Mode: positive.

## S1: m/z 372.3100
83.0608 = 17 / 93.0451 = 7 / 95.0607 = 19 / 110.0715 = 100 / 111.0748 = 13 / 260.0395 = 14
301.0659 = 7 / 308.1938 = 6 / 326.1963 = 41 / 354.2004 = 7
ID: Low-mass fragments fit 95.0607 C5H7N2+, 83.0608 C4H7N2+. Elutes at 2.5 min.

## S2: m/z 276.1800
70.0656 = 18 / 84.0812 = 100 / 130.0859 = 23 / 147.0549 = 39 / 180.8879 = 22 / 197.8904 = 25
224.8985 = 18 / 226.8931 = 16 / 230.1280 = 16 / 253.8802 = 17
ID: Likely inorganic or metal-containing ion. A better scan would help confirm this. (p = 0.78). Elutes at 2.4 min.

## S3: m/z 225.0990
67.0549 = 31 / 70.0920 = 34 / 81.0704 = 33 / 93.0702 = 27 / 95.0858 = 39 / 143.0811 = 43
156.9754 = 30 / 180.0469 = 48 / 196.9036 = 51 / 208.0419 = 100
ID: Low-mass fragments fit 95.0858 C7H11+, 93.0702 C7H9+, 81.0704 C6H9+, 67.0549 C5H7+. Elutes at 2.5 min.

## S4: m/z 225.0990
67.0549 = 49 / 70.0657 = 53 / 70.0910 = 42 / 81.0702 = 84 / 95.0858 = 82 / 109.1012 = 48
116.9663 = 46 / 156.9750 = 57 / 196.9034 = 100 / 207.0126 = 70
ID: Low-mass fragments fit 95.0858 C7H11+, 81.0702 C6H9+, 70.0657 C4H8N+, 67.0549 C5H7+. Elutes at 2.3 min.

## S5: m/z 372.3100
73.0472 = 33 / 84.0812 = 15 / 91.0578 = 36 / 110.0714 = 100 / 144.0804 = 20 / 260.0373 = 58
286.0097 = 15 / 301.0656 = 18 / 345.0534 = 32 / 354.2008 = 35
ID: Low-mass fragments fit 84.0812 C5H10N+. Elutes at 2.4 min.

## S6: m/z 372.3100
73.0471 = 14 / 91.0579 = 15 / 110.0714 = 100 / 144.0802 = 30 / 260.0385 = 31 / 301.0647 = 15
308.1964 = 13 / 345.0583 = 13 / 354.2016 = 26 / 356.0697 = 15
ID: Not annotated. Elutes at 2.3 min.

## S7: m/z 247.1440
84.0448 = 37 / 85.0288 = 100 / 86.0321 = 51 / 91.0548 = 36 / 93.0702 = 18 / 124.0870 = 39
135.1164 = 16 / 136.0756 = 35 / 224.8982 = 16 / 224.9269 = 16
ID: Ion formula probably C14H19N2O2+. (p = 0.68). Elutes at 2.3 min.
Assigned peaks: 136.0756 C8H10NO+ | 135.1164 C10H15+ | 93.0702 C7H9+ | 91.0548 C7H7+ | 85.0288 C4H5O2+ | 84.0448 C4H6NO+

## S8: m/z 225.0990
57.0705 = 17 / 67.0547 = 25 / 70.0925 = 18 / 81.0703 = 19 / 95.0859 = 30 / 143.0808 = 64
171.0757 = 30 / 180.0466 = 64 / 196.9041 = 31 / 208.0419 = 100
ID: Low-mass fragments fit 95.0859 C7H11+, 81.0703 C6H9+, 67.0547 C5H7+, 57.0705 C4H9+. Elutes at 2.6 min.

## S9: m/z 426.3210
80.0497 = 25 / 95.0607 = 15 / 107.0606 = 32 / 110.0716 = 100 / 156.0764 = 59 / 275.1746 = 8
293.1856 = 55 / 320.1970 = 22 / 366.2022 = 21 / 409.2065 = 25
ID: Ion formula probably C24H44NO5+. Elutes at 2.3 min.

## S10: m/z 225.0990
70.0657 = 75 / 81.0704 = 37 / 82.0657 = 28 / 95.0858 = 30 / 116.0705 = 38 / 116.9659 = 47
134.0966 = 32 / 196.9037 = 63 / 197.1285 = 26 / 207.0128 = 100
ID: Low-mass fragments fit 134.0966 C9H12N+, 116.0705 C5H10NO2+, 95.0858 C7H11+, 82.0657 C5H8N+, 81.0704 C6H9+, 70.0657 C4H8N+. Elutes at 2.2 min.

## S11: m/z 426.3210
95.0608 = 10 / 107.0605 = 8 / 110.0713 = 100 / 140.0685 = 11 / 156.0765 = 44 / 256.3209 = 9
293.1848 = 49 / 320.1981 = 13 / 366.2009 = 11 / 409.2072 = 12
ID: Low-mass fragments fit 95.0608 C5H7N2+. Elutes at 2.5 min.

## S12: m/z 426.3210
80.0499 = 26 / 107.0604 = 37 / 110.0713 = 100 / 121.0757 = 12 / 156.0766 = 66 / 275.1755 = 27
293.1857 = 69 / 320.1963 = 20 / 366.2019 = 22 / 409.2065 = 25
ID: Ion formula probably C24H44NO5+. Elutes at 2.4 min.

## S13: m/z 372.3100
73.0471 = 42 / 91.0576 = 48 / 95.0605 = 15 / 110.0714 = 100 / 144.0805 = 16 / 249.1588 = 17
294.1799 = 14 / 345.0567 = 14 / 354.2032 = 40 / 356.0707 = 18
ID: Ion formula probably C21H42NO4+. This spectrum alone may not be enough to confirm it. Elutes at 2.3 min.

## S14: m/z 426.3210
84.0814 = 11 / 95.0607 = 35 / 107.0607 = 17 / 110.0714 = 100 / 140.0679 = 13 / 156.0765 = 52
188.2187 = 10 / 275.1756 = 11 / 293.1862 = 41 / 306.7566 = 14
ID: Tentatively cholic acid, CC(CCC(=O)O)C1CCC2C3C(O)CC4CC(O)CCC4(C)C3CC(O)C12C (C24H40O5, [M+NH4]+). Elutes at 2.5 min.

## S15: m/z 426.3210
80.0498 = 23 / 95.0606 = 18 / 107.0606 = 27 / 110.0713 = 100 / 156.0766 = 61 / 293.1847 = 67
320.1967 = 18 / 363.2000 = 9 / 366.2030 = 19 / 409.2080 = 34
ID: Ion formula probably C24H44NO5+. Elutes at 2.3 min.

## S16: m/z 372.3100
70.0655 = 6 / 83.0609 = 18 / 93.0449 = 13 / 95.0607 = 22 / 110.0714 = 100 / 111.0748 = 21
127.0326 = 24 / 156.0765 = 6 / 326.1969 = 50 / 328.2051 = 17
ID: Ion formula probably C21H42NO4+. This spectrum alone may not be enough to confirm it. Elutes at 2.5 min.

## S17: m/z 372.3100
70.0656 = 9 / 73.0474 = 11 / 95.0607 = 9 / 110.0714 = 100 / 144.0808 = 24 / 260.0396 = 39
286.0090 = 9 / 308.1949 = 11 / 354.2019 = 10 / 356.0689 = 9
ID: Low-mass fragments fit 95.0607 C5H7N2+, 70.0656 C4H8N+. Elutes at 2.4 min.

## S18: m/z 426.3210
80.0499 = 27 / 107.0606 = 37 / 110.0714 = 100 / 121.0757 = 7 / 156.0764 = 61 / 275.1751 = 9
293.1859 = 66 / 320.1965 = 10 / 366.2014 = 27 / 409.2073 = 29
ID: Ion formula probably C24H44NO5+. Elutes at 2.3 min.

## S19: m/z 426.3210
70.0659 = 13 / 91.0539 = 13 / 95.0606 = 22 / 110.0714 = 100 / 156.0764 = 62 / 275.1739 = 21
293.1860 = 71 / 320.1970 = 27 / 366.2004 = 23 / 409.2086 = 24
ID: Ion formula probably C24H44NO5+. Elutes at 2.4 min.

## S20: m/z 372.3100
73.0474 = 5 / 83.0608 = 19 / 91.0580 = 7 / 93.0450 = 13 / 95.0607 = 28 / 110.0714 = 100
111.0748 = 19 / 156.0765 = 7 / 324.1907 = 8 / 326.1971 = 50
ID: Low-mass fragments fit 95.0607 C5H7N2+, 83.0608 C4H7N2+. Elutes at 2.5 min.

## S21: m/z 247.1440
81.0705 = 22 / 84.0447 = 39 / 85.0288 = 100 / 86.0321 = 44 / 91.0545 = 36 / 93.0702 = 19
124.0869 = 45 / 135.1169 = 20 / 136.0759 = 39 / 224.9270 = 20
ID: Ion formula probably C14H19N2O2+. (p = 0.62). Elutes at 2.2 min.
Assigned peaks: 136.0759 C8H10NO+ | 135.1169 C10H15+ | 93.0702 C7H9+ | 91.0545 C7H7+ | 85.0288 C4H5O2+ | 84.0447 C4H6NO+ | 81.0705 C6H9+

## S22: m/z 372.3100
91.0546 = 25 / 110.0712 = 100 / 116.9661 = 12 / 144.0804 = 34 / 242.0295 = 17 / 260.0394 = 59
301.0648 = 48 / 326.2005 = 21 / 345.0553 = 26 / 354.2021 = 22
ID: Low-mass fragments fit 91.0546 C7H7+. Elutes at 2.5 min.

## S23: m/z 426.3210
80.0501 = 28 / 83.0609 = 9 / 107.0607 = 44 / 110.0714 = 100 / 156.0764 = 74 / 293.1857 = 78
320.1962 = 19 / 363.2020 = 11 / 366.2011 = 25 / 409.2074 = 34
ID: Ion formula probably C24H44NO5+. Elutes at 2.2 min.

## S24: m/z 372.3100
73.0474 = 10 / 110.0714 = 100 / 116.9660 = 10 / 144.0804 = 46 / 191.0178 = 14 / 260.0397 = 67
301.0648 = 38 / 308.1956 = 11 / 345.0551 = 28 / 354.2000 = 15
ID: No confident match or formula. Elutes at 2.4 min.

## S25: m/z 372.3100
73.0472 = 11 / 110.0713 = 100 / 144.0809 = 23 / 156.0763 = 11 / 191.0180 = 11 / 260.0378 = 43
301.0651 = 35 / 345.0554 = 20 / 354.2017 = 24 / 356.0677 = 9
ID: Ion formula probably C21H42NO4+. This spectrum alone may not be enough to confirm it. Elutes at 2.4 min.

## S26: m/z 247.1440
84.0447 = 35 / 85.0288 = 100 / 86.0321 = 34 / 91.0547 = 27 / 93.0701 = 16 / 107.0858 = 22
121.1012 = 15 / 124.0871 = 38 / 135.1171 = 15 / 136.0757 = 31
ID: Ion formula probably C14H19N2O2+. (p = 0.58). Elutes at 2.3 min.
Assigned peaks: 136.0757 C8H10NO+ | 135.1171 C10H15+ | 121.1012 C9H13+ | 107.0858 C8H11+ | 93.0701 C7H9+ | 91.0547 C7H7+ | 85.0288 C4H5O2+ | 84.0447 C4H6NO+

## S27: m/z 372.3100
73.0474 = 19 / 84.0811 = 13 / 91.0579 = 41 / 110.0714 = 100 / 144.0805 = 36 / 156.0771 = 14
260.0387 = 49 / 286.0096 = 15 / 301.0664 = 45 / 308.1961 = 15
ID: Low-mass fragments fit 84.0811 C5H10N+. Elutes at 2.3 min.

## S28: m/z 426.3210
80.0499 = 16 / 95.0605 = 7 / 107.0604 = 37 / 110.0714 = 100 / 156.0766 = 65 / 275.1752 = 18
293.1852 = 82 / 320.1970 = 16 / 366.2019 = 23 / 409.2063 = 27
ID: Ion formula probably C24H44NO5+. Elutes at 2.4 min.

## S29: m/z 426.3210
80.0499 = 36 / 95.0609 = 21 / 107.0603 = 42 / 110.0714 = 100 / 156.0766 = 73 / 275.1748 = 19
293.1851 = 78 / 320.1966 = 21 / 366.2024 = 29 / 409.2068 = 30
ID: Ion formula probably C24H44NO5+. Elutes at 2.3 min.

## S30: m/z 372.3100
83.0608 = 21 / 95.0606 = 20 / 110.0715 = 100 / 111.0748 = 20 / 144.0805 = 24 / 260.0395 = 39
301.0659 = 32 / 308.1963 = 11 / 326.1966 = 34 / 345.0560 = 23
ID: Ion formula probably C21H42NO4+. This spectrum alone may not be enough to confirm it. Elutes at 2.5 min.

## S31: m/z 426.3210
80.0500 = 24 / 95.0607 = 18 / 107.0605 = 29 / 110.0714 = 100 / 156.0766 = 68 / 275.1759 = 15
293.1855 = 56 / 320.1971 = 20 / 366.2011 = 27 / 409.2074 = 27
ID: Ion formula probably C24H44NO5+. Elutes at 2.3 min.

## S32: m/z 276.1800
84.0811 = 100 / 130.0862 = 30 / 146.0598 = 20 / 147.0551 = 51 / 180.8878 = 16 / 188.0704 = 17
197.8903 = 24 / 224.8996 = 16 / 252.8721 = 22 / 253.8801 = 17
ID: Likely inorganic or metal-containing ion. A better scan would help confirm this. (p = 0.78). Elutes at 2.4 min.

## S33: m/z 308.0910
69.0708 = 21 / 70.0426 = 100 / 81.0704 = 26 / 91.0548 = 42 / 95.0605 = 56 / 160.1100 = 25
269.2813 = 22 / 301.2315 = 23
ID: Low-mass fragments fit 95.0605 C5H7N2+, 91.0548 C7H7+, 81.0704 C6H9+, 69.0708 C5H9+. Candidate ion formulas, none certain: C10H18N3O6S+, score 0.11. Elutes at 2.5 min.

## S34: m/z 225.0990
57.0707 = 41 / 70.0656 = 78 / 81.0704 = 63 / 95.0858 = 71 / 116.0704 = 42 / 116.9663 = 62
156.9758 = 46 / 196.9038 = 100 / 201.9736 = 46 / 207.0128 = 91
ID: Low-mass fragments fit 116.0704 C5H10NO2+, 95.0858 C7H11+, 81.0704 C6H9+, 70.0656 C4H8N+, 57.0707 C4H9+. Elutes at 2.2 min.

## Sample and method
Sample origin: Papio
Mass spectrometer: Q Exactive
Preparation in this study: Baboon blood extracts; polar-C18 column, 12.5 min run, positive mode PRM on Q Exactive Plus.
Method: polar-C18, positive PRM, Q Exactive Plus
Material: blood
Data set: Massive UTEP BB Pos PRM 04192019
